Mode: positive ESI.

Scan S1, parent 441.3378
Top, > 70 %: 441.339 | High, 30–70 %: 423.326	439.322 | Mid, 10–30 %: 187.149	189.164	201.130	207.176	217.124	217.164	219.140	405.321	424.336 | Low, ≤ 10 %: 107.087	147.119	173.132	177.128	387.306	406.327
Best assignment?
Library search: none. Formula: undetermined. Neutral losses: 3 H2O to 387.306. Observed at 7.4 min.

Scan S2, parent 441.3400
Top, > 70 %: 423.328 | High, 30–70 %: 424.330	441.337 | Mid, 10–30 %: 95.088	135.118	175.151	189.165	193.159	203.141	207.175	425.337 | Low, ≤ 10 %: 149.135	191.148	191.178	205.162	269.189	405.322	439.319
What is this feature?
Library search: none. Formula: undetermined. By mass alone: 135.118 C10H15+. Observed at 7.0 min.

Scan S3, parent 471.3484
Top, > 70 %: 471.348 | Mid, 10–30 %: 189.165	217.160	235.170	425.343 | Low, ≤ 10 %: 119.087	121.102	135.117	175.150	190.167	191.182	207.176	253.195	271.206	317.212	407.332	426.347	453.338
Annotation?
[M+H]+ of C30H46O4; best candidate, uncertain: enoxolone, CC1(C(=O)O)CCC2(C)CCC3(C)C(=CC(=O)C4C5(C)CCC(O)C(C)(C)C5CCC43C)C2C1. Observed at 7.2 min.
Peaks: 119.087: C9H11+ | 121.102: C9H13+ | 135.117: C10H15+ | 175.150: C13H19+ | 189.165: C14H21+ | 207.176: C14H23O+ | 217.160: C15H21O+ | 235.170: C15H23O2+ | 253.195: C19H25+ | 271.206: C19H27O+ | 317.212: C20H29O3+ | 407.332: C29H43O+ | 425.343: C29H45O2+ | 453.338: C30H45O3+ | 471.348: C30H47O4+ precursor
Possible structures for C30H46O4 [M+H]+ (probability): 0.60 enoxolone, CC1(C(=O)O)CCC2(C)CCC3(C)C(=CC(=O)C4C5(C)CCC(O)C(C)(C)C5CCC43C)C2C1 | 0.07 Obtusilin, CC1CCC2(C(=O)O)CCC3(C)C(=CC(=O)C4C5(C)CCC(O)C(C)(C)C5CCC43C)C2C1C | 0.05 CC1(C)CCC2(C(=O)O)CCC3(C)C(=CC(=O)C4C5(C)CCC(O)C(C)(C)C5CCC43C)C2C1 | 0.28 none of these

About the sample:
Source given for the study: Homo sapiens
Acquired on: maXis II
Food description: Orange fruit
Material: orange
Title: Foodomics - Workshop Dataset
